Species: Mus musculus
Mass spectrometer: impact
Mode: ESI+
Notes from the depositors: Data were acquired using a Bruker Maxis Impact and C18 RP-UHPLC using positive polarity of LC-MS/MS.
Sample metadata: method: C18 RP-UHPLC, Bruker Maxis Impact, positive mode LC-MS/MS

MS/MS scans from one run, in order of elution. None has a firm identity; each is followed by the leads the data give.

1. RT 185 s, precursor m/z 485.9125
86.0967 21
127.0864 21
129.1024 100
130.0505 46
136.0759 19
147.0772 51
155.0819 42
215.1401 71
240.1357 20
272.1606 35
Small ions: 136.0759 C8H10NO+, 86.0967 C5H12N+.

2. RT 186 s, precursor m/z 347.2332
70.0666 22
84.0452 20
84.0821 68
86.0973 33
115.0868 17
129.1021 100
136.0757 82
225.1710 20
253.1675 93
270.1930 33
Small ions: 115.0868 C5H11N2O+, 86.0973 C5H12N+, 84.0452 C4H6NO+. Tentative formulas, best first: C20H31N2O3+ (74% of fragment height).

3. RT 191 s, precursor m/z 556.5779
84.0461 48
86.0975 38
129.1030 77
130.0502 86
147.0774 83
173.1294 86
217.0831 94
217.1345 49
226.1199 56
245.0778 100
No confident match or formula.

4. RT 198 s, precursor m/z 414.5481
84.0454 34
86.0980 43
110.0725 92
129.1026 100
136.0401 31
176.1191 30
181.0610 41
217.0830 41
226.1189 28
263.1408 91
No annotation.

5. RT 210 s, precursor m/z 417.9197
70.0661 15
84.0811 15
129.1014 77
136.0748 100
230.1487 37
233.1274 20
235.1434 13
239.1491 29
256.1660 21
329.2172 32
Small ions: 84.0811 C5H10N+, 70.0661 C4H8N+.

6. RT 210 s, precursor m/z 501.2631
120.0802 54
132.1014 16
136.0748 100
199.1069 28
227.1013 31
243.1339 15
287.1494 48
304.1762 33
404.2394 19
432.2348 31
No confident match or formula.

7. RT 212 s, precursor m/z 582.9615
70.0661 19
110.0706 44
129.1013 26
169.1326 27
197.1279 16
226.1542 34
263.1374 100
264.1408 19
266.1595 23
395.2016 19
Small ions: 70.0661 C4H8N+.

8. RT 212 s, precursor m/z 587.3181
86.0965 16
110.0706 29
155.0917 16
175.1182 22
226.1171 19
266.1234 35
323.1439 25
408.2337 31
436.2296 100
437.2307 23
Small ions: 86.0965 C5H12N+.

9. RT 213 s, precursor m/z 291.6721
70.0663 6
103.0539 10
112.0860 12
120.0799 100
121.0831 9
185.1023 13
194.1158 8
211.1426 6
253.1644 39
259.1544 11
No annotation.

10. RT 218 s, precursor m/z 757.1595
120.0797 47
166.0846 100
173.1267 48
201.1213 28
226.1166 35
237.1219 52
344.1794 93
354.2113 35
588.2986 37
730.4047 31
Unknown.

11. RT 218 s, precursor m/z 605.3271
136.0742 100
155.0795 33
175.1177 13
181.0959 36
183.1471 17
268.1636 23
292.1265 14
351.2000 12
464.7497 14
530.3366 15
No confident match or formula.

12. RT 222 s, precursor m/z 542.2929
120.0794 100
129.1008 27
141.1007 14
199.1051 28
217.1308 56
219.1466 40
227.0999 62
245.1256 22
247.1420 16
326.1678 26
No annotation.

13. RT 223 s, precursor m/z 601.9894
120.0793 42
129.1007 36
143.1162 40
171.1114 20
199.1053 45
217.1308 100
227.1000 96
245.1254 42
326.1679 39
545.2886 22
Unknown.

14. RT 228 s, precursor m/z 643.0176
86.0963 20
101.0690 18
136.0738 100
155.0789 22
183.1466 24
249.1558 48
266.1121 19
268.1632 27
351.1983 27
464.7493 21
Small ions: 86.0963 C5H12N+.

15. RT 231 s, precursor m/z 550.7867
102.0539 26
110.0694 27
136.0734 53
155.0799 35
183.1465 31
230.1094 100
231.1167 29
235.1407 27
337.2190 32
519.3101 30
Small ions: 102.0539 C4H8NO2+.

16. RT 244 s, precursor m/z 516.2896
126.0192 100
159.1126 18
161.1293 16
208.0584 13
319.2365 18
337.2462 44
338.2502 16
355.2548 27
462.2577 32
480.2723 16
Ion C26H44NO7S+, likely [M+H]+ of C26H43NO7S; structure open. The selected precursor is its M+2 isotope peak.

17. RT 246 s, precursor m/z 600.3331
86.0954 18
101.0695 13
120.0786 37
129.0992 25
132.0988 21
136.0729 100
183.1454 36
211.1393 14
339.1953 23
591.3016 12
Small ions: 101.0695 C4H9N2O+, 86.0954 C5H12N+.

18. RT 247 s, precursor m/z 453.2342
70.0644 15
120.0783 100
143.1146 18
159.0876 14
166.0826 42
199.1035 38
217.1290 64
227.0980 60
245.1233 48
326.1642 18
Small ions: 70.0644 C4H8N+.

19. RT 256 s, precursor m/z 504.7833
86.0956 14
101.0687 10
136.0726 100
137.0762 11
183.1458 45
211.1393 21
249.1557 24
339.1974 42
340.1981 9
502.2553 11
Small ions: 86.0956 C5H12N+.

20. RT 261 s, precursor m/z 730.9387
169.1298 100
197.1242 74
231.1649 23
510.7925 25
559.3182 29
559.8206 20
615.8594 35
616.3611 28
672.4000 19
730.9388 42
No annotation.

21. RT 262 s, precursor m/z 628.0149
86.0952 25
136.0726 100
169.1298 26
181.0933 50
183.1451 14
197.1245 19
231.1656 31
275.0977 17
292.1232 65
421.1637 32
Small ions: 86.0952 C5H12N+.

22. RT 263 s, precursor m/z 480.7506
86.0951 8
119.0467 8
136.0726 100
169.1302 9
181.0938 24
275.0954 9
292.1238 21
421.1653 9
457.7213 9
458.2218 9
Small ions: 86.0951 C5H12N+.

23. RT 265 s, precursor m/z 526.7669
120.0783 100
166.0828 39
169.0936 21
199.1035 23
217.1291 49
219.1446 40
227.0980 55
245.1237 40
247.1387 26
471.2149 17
No annotation.

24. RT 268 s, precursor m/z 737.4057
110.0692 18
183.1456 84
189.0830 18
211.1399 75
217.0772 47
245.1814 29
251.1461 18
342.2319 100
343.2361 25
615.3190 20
No annotation.

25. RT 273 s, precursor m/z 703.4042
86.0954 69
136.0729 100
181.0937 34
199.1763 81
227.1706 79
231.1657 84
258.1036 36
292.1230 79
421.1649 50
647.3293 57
Small ions: 86.0954 C5H12N+.

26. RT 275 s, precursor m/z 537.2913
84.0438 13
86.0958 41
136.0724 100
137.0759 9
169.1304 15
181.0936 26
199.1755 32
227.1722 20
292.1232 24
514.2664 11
Small ions: 86.0958 C5H12N+, 84.0438 C4H6NO+.

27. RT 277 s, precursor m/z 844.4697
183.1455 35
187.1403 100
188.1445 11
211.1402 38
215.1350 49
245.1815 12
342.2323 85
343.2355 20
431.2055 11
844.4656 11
No confident match or formula.

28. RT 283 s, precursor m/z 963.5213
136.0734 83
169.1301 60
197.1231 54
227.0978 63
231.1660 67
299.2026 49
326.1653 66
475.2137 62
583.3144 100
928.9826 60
No annotation.

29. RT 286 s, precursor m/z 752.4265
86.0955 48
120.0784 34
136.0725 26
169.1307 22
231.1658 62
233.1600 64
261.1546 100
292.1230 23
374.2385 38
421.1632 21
Small ions: 86.0955 C5H12N+.

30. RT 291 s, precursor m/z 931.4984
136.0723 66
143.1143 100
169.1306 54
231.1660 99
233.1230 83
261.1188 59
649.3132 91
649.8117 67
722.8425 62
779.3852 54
No annotation.
